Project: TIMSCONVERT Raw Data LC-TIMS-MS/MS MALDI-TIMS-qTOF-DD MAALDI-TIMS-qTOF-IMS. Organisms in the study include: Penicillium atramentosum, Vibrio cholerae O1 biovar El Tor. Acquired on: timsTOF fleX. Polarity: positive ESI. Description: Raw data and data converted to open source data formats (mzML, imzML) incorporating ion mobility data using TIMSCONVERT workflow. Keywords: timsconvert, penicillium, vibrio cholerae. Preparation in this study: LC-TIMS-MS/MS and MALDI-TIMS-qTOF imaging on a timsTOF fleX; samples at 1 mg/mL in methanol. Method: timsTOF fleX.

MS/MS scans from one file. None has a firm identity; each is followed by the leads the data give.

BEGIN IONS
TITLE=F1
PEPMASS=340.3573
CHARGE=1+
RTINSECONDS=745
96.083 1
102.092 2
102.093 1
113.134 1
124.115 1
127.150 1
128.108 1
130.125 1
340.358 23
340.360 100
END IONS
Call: Tentative composition C22H46NO+.
Peak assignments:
  m/z 102.092 C5H12NO+
  m/z 113.134 C8H17+
  m/z 127.150 C9H19+
  m/z 128.108 C7H14NO+
  m/z 340.358 C22H46NO+ (precursor)
  m/z 340.360 C22H46NO+ (precursor)
Candidates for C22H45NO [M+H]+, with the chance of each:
  N,N-dimethylicosanamide, CCCCCCCCCCCCCCCCCCCC(=O)N(C)C, p=0.39
  not listed, p=0.61

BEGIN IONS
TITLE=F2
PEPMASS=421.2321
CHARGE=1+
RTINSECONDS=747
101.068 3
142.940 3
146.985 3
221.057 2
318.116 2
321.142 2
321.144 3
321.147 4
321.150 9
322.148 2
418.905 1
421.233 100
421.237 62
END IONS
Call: Tentative composition C18H39NaO7P+.

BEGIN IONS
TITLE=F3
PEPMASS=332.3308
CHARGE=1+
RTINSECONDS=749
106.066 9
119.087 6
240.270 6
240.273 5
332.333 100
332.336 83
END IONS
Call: [M]+ of C23H42N; a weak lead is Benzyl-dimethyl-tetradecylammonium, CCCCCCCCCCCCCC[N+](C)(C)Cc1ccccc1 or something close to it. This scan alone may not settle the call.
Peak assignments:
  m/z 106.066 C7H8N+
  m/z 119.087 C9H11+
  m/z 240.270 C16H34N+ (loss of C7H8)
  m/z 332.333 C23H42N+ (precursor)
Candidates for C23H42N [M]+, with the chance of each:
  Benzyl-dimethyl-tetradecylammonium, CCCCCCCCCCCCCC[N+](C)(C)Cc1ccccc1, p=0.57
  not listed, p=0.43

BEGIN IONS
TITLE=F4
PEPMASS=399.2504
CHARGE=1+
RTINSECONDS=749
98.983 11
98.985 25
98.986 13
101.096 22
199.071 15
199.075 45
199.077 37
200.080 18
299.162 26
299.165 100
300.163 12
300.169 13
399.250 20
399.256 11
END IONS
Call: Composition C18H40O7P+; not identified further.

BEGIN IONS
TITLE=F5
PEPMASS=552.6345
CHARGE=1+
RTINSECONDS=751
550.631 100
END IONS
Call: Reads as inorganic or metal-containing ion.

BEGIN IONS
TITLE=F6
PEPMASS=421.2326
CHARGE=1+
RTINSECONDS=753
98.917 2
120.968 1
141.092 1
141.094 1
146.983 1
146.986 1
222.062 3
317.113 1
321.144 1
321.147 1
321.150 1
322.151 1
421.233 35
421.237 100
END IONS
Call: [M+Na]+ of C18H39O7P; a weak lead is Tri(butoxyethyl)phosphate, CCCCOCCOP(=O)(OCCOCCCC)OCCOCCCC or something close to it.
Peak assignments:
  m/z 120.968 C2H2O4P+
  m/z 141.092 C8H13O2+
  m/z 321.144 C12H27NaO6P+
  m/z 421.233 C18H39NaO7P+ (precursor)
  m/z 421.237 C18H39NaO7P+ (precursor)
Candidates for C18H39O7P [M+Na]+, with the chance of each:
  Tri(butoxyethyl)phosphate, CCCCOCCOP(=O)(OCCOCCCC)OCCOCCCC, p=0.44
  2-[2-(2-dodecoxyethoxy)ethoxy]ethyl dihydrogen phosphate, CCCCCCCCCCCCOCCOCCOCCOP(=O)(O)O, p=0.04
  not listed, p=0.52

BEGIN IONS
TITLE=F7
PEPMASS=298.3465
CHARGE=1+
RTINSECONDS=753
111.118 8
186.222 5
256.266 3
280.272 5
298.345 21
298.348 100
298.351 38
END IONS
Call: Tentative composition C20H44N+. Likely class: Organonitrogen compounds.
Peak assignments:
  m/z 111.118 C8H15+
  m/z 186.222 C12H28N+
  m/z 298.345 C20H44N+ (precursor)
  m/z 298.348 C20H44N+ (precursor)

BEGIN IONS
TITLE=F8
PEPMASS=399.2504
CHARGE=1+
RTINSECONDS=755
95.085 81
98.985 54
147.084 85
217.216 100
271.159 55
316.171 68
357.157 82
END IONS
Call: Composition C18H40O7P+; not identified further. This scan alone may not settle the call.

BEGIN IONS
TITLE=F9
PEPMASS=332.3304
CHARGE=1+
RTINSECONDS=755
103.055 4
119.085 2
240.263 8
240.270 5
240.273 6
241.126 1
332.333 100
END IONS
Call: Tentative composition C23H42N+.

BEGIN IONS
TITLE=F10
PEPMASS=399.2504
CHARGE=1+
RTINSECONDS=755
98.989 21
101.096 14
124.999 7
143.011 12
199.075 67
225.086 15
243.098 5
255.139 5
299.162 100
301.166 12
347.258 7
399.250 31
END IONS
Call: [M+H]+ of C18H39O7P; a weak lead is Tri(butoxyethyl)phosphate, CCCCOCCOP(=O)(OCCOCCCC)OCCOCCCC or something close to it.

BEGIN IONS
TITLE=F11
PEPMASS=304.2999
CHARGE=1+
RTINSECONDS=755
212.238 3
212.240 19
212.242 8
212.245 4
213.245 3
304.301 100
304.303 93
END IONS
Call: Tentative composition C21H38N+. This scan alone may not settle the call.

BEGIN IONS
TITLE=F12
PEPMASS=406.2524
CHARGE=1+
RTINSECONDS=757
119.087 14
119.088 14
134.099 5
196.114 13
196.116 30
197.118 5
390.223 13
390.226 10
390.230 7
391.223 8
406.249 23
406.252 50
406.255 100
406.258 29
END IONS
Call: Tentative composition C30H32N+.

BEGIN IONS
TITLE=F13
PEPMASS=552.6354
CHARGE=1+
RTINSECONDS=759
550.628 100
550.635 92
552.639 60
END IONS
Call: Reads as inorganic or metal-containing ion.

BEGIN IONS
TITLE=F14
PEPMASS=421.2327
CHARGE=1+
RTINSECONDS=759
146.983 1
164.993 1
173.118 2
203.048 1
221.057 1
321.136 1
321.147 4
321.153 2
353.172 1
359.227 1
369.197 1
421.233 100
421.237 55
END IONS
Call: Composition C18H39NaO7P+; not identified further.

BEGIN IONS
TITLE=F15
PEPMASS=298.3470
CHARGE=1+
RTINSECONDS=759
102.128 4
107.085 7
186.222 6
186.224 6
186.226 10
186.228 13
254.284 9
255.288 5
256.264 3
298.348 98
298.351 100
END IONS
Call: Tentative composition C20H44N+. This scan alone may not settle the call.

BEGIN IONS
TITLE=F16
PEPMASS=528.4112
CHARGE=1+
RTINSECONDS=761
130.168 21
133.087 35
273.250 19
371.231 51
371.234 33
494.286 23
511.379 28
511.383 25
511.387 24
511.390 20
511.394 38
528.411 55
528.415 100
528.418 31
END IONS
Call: Tentative composition C26H58NO9+. This spectrum alone may not be enough to confirm it.

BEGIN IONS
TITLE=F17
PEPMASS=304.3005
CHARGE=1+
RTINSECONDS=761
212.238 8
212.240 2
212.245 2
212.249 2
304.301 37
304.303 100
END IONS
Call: Tentative composition C21H38N+. Likely class: Benzene and substituted derivatives.
Peak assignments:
  m/z 212.238 C14H30N+ (loss of C7H8)
  m/z 304.301 C21H38N+ (precursor)
  m/z 304.303 C21H38N+ (precursor)

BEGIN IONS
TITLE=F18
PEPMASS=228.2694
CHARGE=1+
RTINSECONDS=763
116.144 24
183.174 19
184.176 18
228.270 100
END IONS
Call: Tentative composition C15H34N+.

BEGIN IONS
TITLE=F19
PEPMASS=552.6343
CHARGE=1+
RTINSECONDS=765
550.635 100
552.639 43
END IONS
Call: Reads as inorganic or metal-containing ion.

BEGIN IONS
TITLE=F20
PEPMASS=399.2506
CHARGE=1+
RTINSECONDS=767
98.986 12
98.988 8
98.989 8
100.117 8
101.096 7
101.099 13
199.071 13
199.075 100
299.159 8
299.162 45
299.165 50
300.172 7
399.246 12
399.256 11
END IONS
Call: Tentative composition C18H40O7P+.

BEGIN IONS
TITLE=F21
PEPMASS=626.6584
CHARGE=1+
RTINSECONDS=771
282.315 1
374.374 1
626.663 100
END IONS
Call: Tentative composition C44H84N+. This scan alone may not settle the call.
Peak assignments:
  m/z 282.315 C19H40N+
  m/z 626.663 C44H84N+ (precursor)
Candidates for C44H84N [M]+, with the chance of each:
  benzyl-methyl-dioctadecylazanium, CCCCCCCCCCCCCCCCCC[N+](C)(CCCCCCCCCCCCCCCCCC)Cc1ccccc1, p=0.37
  not listed, p=0.63

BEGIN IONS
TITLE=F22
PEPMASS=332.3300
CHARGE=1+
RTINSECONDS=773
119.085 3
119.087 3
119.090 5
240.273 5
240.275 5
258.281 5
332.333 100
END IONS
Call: Tentative composition C23H42N+.

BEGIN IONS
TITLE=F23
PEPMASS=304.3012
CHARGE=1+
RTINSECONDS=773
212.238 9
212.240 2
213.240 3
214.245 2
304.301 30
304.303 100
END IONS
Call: Tentative composition C21H38N+. Likely class: Benzene and substituted derivatives.
Peak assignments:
  m/z 212.238 C14H30N+ (loss of C7H8)
  m/z 304.301 C21H38N+ (precursor)
  m/z 304.303 C21H38N+ (precursor)

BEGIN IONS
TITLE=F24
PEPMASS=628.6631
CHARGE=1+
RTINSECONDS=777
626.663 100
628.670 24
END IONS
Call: Reads as inorganic or metal-containing ion.

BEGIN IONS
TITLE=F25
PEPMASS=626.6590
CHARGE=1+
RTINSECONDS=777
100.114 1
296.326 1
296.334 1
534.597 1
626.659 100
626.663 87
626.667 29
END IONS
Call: Tentative composition C44H84N+.

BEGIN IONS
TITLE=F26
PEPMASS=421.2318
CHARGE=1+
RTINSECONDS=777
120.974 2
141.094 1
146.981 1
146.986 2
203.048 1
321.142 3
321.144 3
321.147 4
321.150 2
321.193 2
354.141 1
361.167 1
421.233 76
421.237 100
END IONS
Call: Tentative composition C18H39NaO7P+.

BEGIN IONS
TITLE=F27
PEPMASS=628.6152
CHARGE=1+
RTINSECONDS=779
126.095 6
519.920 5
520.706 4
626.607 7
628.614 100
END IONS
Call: Reads as inorganic or metal-containing ion.

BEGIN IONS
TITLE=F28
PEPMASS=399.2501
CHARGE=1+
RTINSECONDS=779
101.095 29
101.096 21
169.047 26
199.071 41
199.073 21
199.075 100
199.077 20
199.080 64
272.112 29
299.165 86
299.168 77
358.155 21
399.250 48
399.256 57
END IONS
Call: Tentative composition C18H40O7P+.

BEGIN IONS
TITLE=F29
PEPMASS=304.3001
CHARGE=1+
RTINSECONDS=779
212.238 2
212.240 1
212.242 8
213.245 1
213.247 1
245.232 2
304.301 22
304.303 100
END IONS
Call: Tentative composition C21H38N+. This scan alone may not settle the call.
